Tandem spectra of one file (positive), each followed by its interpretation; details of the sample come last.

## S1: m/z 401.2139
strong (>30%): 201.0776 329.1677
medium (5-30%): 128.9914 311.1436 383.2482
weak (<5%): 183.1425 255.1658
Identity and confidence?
Composition C20H33O8+; not identified further. This scan alone may not settle the call. Some main peaks are unassigned, so the spectrum may be mixed. Elutes at 426 s.

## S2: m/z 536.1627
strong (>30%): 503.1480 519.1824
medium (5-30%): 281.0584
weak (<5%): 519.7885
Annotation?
Reads as siloxane background ion. This scan alone may not settle the call. (p = 0.93). Elutes at 433 s.

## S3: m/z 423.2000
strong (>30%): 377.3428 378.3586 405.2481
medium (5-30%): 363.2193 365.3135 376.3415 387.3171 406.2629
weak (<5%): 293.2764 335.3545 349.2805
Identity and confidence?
Ion formula probably C20H32NaO8+. This ion alone may not settle the call. Some main peaks are unassigned, so the spectrum may be mixed. Elutes at 437 s.

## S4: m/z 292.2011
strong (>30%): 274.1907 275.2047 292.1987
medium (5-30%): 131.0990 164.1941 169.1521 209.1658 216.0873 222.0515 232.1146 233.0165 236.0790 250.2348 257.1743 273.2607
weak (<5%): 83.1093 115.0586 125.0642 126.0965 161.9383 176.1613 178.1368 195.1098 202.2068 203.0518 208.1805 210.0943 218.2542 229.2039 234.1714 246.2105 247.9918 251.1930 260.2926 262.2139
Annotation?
Ion formula probably C16H26N3O2+. This scan alone may not settle the call. Elutes at 447 s.

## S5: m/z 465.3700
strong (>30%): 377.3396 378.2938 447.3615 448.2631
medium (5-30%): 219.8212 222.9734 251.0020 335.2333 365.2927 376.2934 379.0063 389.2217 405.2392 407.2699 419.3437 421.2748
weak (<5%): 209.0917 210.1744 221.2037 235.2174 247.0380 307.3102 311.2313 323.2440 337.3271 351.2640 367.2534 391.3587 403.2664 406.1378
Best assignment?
Ranked ion formulas (unconfirmed): C32H49O2+ (score 0.72, explains 37%). Assuming C32H49O2+: fragments: 447.3615 C32H47O+, 377.3396 C25H45O2+, 335.2333 C24H31O+. Neutral losses: H2O to 447.3615. Elutes at 454 s.

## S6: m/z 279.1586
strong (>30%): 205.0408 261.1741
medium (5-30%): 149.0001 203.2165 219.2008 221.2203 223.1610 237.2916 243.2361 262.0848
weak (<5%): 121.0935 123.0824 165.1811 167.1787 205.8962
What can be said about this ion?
Composition C16H23O4+; not identified further. This scan alone may not settle the call. Some main peaks are unassigned, so the spectrum may be mixed. Elutes at 479 s.

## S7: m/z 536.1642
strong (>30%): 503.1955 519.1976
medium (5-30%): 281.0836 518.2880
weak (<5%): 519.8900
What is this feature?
Reads as siloxane background ion. This scan alone may not settle the call. (p = 0.93). Elutes at 498 s.

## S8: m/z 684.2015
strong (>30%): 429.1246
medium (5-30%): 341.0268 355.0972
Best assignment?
Reads as siloxane background ion. This scan alone may not settle the call. (p = 0.93). Elutes at 507 s.

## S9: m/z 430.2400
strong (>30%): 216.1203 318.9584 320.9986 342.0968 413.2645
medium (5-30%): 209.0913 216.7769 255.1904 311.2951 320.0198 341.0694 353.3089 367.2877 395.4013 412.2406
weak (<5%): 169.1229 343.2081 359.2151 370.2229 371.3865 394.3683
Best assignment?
Composition C21H36NO8+; not identified further. This scan alone may not settle the call. Some main peaks are unassigned, so the spectrum may be mixed. Elutes at 512 s.

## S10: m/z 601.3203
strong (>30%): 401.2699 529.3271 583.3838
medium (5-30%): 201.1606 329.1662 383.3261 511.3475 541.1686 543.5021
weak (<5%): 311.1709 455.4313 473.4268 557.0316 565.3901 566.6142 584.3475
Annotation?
Composition C30H49O12+; not identified further. This scan alone may not settle the call. Some main peaks are unassigned, so the spectrum may be mixed. Elutes at 542 s.

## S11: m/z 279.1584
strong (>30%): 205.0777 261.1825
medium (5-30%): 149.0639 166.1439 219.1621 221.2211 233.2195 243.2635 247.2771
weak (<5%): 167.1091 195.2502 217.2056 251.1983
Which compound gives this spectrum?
Composition C16H23O4+; not identified further. This scan alone may not settle the call. Some main peaks are unassigned, so the spectrum may be mixed. Elutes at 543 s.

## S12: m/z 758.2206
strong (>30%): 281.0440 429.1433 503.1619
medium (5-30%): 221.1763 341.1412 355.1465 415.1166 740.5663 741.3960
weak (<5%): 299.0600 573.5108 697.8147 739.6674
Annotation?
Reads as siloxane background ion. This scan alone may not settle the call. (p = 0.93). Elutes at 555 s.

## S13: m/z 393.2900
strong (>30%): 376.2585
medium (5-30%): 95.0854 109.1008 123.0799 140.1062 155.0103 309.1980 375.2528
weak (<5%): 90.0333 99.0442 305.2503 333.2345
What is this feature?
Fragments with one fitting formula: 109.1008 C8H13+, 95.0854 C7H11+. Elutes at 559 s.

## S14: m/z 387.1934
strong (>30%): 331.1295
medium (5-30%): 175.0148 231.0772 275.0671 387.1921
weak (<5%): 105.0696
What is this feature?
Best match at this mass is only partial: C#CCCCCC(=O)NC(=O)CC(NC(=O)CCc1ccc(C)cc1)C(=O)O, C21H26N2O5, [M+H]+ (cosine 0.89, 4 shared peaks). Ranked ion formulas (unconfirmed): C18H31N2O5S+ (score 0.13, explains 100%); C19H32O6P+ (score 0.08, explains 100%). Neutral losses: C4H8 to 331.1295. Elutes at 560 s.

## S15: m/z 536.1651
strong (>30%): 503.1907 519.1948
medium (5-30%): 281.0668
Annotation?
Reads as siloxane background ion. This scan alone may not settle the call. (p = 0.93). Elutes at 566 s.

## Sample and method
Sample origin: Homo sapiens
Mass spectrometer: LTQ Orbitrap Velos
Treatment: icMERS-CoV infection
Material: primary lung fibroblasts
Time: 36 h
Method: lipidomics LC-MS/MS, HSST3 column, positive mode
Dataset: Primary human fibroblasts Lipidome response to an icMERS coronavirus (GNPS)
